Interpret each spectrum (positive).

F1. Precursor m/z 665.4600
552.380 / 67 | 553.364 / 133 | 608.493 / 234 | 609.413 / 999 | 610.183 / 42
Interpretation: Ion formula probably C42H64O4P+. What was isolated is the M+2 isotope of that ion. It comes off at 2822 s.

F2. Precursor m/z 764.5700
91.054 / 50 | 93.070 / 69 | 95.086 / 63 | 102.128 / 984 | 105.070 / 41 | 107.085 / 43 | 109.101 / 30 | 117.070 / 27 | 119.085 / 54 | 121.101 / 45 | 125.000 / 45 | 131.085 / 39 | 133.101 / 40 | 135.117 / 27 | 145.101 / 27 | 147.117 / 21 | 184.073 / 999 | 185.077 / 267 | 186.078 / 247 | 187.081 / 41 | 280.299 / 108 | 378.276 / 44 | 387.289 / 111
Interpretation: Low-mass fragments fit 119.085 C9H11+, 102.128 C6H16N+, 95.086 C7H11+, 93.070 C7H9+, 91.054 C7H7+. Formula: undetermined. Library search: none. It comes off at 2826 s.

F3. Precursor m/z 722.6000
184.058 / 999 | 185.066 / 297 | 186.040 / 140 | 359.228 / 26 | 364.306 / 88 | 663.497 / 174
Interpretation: Formula candidates: C40H85NO7P+ (82% of fragment height). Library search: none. It comes off at 2903 s.

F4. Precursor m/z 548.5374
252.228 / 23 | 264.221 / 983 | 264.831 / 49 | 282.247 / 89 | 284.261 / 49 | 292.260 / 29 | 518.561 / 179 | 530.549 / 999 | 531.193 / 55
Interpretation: Composition C36H70NO2+; not identified further. This scan alone may not settle the call. Some main peaks are unassigned, so the spectrum may be mixed. It comes off at 3023 s.

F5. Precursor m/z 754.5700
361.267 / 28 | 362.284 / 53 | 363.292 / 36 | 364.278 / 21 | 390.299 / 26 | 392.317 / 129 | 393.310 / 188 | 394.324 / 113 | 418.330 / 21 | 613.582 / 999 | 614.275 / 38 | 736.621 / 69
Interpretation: Formula candidates: C43H81NO7P+ (85% of fragment height). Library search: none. It comes off at 2992 s.

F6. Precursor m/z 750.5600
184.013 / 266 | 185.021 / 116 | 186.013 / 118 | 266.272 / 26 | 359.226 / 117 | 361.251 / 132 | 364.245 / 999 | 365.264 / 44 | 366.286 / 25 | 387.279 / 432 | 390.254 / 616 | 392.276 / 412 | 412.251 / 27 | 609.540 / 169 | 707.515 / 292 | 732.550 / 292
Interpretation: Neutral losses: H2O to 732.550, C2H8NO4P to 609.540. Formula: undetermined. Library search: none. It comes off at 2899 s.

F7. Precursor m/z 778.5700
184.012 / 24 | 386.279 / 29 | 387.286 / 27 | 389.313 / 406 | 390.265 / 999 C23H36NO4+ | 392.268 / 76 | 393.287 / 80 | 394.284 / 42 | 637.596 / 84 | 760.609 / 160
Interpretation: Composition C45H81NO7P+; not identified further. Class: Glycerophospholipids. This scan alone may not settle the call. (p = 0.92). It comes off at 2828 s.

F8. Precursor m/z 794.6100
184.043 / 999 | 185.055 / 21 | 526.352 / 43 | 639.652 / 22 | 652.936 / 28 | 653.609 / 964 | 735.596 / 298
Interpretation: Ion formula probably C46H85NO7P+. It comes off at 2973 s.

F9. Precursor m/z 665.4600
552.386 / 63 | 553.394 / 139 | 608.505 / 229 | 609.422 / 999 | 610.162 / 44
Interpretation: Ion formula probably C42H64O4P+. What was isolated is the M+2 isotope of that ion. (p = 0.56). It comes off at 2885 s.

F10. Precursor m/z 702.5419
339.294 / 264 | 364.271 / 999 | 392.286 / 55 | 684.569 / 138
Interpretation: Ion formula probably C39H77NO7P+. It comes off at 2924 s.

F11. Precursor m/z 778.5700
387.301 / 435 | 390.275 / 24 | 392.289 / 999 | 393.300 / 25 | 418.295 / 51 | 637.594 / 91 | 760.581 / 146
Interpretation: Composition C45H81NO7P+; not identified further. This scan alone may not settle the call. It comes off at 3012 s.

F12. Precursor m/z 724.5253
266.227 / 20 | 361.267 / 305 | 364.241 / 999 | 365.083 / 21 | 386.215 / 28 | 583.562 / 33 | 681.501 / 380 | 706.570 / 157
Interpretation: C41H75NO7P+; most likely C41H74NO7P as [M+H]+. No structure assigned. Class: Glycerophospholipids. This scan alone may not settle the call. (p = 0.80). It comes off at 2929 s.

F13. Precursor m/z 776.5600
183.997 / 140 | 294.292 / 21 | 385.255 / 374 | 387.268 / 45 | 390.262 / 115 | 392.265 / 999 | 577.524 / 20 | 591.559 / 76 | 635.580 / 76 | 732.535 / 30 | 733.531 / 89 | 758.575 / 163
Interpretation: Composition C45H79NO7P+; not identified further. This scan alone may not settle the call. It comes off at 3007 s.

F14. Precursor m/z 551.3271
94.983 / 27 | 116.920 / 26 | 200.777 / 25 | 220.223 / 26 | 252.894 / 25 | 383.140 / 177 C22H24O4P+ | 439.203 / 682 C26H32O4P+ | 494.956 / 23 | 495.197 / 41 | 495.265 / 999 C30H40O4P+ (loss of C4H8) | 495.340 / 41 | 551.329 / 34 precursor
Interpretation: Tentatively bis(2,4-ditert-butylphenyl) phenyl phosphate, CC(C)(C)c1ccc(OP(=O)(Oc2ccccc2)Oc2ccc(C(C)(C)C)cc2C(C)(C)C)c(C(C)(C)C)c1 or a related isomer (C34H47O4P, [M+H]+). Class: Organic phosphoric acids and derivatives. (p = 0.52). It comes off at 2892 s.
Candidates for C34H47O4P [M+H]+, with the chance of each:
0.33 bis(2,4-ditert-butylphenyl) phenyl phosphate, CC(C)(C)c1ccc(OP(=O)(Oc2ccccc2)Oc2ccc(C(C)(C)C)cc2C(C)(C)C)c(C(C)(C)C)c1
0.67 other

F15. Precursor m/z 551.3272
327.078 / 24 | 383.141 / 188 C22H24O4P+ | 384.144 / 22 | 439.203 / 720 C26H32O4P+ | 440.207 / 105 | 495.266 / 999 C30H40O4P+ (loss of C4H8) | 496.269 / 173 | 551.329 / 47 precursor
Interpretation: C34H48O4P+; most likely C34H47O4P as [M+H]+. No structure assigned. (p = 0.74). It comes off at 2829 s.
Candidates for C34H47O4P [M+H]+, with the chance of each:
0.15 bis(2,4-ditert-butylphenyl) phenyl phosphate, CC(C)(C)c1ccc(OP(=O)(Oc2ccccc2)Oc2ccc(C(C)(C)C)cc2C(C)(C)C)c(C(C)(C)C)c1
0.03 CC(C)(C)c1ccc(OP(=O)(Oc2ccc(C(C)(C)C)cc2)Oc2ccc(C(C)(C)C)cc2C(C)(C)C)cc1 (in silico)
0.82 other

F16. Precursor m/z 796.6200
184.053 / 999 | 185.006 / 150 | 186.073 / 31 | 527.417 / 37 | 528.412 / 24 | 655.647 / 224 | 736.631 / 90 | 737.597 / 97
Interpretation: Ion formula probably C46H87NO7P+. (p = 0.51). It comes off at 2860 s.

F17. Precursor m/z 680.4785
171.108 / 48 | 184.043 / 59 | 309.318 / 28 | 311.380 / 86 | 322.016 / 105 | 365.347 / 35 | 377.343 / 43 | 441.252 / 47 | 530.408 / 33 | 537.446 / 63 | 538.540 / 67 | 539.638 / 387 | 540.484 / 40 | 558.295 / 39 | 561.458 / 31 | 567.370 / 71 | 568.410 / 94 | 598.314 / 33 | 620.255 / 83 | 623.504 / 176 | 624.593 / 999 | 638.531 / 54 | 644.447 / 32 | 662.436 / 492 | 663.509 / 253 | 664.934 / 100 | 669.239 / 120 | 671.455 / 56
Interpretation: Ion formula probably C42H67NO4P+. Another ion of the same compound would help confirm this. Some main peaks are unassigned, so the spectrum may be mixed. It comes off at 2941 s.

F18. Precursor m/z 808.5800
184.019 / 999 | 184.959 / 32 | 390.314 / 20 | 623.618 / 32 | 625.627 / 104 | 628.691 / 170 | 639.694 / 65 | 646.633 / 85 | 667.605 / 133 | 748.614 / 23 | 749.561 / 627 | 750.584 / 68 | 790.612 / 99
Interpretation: Ion formula probably C44H84NNaO8P+. It comes off at 3061 s.

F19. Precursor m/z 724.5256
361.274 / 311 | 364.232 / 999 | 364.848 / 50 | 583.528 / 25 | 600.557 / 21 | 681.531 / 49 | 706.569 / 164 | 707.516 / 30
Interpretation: Ion formula probably C41H75NO7P+. It comes off at 3057 s.

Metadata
Organism or sample type: Homo sapiens
Acquired on: LTQ Orbitrap Velos
Preparation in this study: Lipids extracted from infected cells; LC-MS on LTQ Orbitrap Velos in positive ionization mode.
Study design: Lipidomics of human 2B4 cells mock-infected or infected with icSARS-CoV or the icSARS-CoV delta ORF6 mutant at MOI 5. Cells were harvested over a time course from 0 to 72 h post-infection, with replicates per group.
Material: cells
Method: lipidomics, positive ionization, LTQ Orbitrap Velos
Time: 60 h post-infection
Treatment: icSARS-CoV delta ORF6 mutant infection
Strain: 2B4
Dose: MOI 5
Data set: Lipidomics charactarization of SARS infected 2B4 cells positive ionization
Tags: proteomics
